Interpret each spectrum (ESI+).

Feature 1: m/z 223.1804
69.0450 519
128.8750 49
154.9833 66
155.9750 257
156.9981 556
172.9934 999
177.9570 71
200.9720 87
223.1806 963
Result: Ion formula probably C13H23N2O+. Another ion of the same compound would help confirm this. Much of the strong signal is not assigned to this ion. Observed at 2.1 min.

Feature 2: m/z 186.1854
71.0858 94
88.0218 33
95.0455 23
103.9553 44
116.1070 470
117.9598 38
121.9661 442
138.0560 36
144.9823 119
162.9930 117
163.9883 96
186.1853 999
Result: Ion C11H24NO+, likely [M+H]+ of C11H23NO; structure open. Observed at 2.5 min.

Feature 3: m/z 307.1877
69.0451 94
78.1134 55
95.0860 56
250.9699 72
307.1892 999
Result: Ion formula probably C16H28NaO4+. Another ion of the same compound would help confirm this. Observed at 2.5 min.

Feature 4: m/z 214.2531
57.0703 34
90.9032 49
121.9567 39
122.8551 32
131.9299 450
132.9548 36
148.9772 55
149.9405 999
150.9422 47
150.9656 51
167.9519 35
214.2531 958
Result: Ion formula probably C14H32N+. Much of the strong signal is not assigned to this ion. Observed at 2.4 min.

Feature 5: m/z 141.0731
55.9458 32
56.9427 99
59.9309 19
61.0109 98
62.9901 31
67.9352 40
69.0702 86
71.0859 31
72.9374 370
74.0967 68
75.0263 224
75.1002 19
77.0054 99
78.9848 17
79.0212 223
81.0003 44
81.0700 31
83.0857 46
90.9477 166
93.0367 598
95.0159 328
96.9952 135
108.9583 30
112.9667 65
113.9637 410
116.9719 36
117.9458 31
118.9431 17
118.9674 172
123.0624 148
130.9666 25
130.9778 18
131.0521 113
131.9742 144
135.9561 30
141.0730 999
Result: Precursor loses H2O to 123.0624. Observed at 2.1 min.

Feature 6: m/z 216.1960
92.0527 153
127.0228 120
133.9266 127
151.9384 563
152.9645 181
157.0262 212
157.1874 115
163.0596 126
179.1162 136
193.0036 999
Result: Ion formula probably C12H26NO2+. Observed at 2.2 min.

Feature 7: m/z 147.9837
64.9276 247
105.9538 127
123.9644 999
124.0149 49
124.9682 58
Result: Likely inorganic or metal-containing ion. Observed at 2.1 min.

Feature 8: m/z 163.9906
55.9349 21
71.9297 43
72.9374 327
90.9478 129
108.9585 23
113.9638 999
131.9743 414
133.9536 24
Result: Likely inorganic or metal-containing ion. Observed at 2.2 min.

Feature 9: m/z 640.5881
70.0020 35
71.0857 44 C5H11+
82.1131 44
88.8617 44
102.9579 38
255.2321 199 C16H31O2+
283.2627 999 C18H35O2+
311.2955 304 C20H39O2+
456.6532 43
Result: Ion formula probably C39H78NO5+. Observed at 2.4 min.

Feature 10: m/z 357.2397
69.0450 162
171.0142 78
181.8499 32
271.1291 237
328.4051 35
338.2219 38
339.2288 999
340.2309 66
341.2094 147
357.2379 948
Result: Precursor loses H2O to 339.2288. Ranked ion formulas (unconfirmed): C18H33N2O5+ (56% of fragment height). Observed at 2.5 min.

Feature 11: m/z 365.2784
69.0452 364 C3H5N2+
69.9766 30
70.9562 32
79.0998 37
126.0526 289 C4H9NNaO2+
146.9830 41
160.1101 40 C9H15NNa+
193.2377 37
216.0565 41
240.2330 246 C15H30NO+
262.2139 286 C15H29NNaO+
265.0826 51
307.2713 390 C17H36N2NaO+ (loss of C2H2O2)
310.6705 39
365.2791 999 precursor
Result: [M+Na]+ of C19H38N2O3; probably Lauramidopropyl betaine, CCCCCCCCCCCC(=O)NCCC[N+](C)(C)CC(=O)[O-] or a near isomer. Class: Carboxylic acids and derivatives. Observed at 2.3 min.
Structure candidates for C19H38N2O3 [M+Na]+, most likely first: Lauramidopropyl betaine, CCCCCCCCCCCC(=O)NCCC[N+](C)(C)CC(=O)[O-], p=0.89 | something else, p=0.11

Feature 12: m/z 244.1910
53.0060 30
74.0602 56 C3H8NO+
83.0858 58 C6H11+
86.0602 83 C4H8NO+
100.0758 254 C5H10NO+
107.0856 64 C8H11+
112.0975 35
133.0875 36
152.0131 41
163.1484 73 C12H19+ (loss of CH7NO3)
171.8636 36
180.1747 214 C12H22N+ (loss of CH2O2 + H2O)
181.1591 64 C12H21O+ (loss of CH5NO2)
198.1868 51
226.1809 776 C13H24NO2+ (loss of H2O)
226.2163 999
227.2189 45
Result: Ion C13H26NO3+, likely [M+H]+ of C13H25NO3; structure open. Observed at 2.2 min.
Structure candidates for C13H25NO3 [M+H]+, most likely first: 13-amino-13-oxotridecanoic acid, NC(=O)CCCCCCCCCCCC(=O)O (in silico), p=0.09 | N-Undecanoylglycine, CCCCCCCCCCC(=O)NCC(=O)O, p=0.05 | something else, p=0.86

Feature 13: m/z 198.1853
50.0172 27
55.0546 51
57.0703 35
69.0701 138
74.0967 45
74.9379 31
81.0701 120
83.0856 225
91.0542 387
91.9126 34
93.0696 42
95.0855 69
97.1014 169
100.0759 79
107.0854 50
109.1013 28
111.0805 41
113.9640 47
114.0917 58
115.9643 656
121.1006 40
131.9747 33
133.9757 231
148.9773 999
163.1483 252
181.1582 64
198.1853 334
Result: The ion is C12H24NO+. Observed at 2.2 min.

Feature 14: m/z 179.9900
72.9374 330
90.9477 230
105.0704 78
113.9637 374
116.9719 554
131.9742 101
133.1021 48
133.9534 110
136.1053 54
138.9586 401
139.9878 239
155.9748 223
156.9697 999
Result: Likely inorganic or metal-containing ion. Observed at 2.2 min.

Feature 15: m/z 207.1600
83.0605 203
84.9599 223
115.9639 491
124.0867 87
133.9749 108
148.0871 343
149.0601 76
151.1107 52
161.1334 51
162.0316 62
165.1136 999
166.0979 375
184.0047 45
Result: Precursor loses C3H6 to 165.1136, C3H9N to 148.0871. Observed at 2.1 min.

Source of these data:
Acquired on: Q Exactive
This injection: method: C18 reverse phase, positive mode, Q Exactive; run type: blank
Project: ONR Primary - Stool
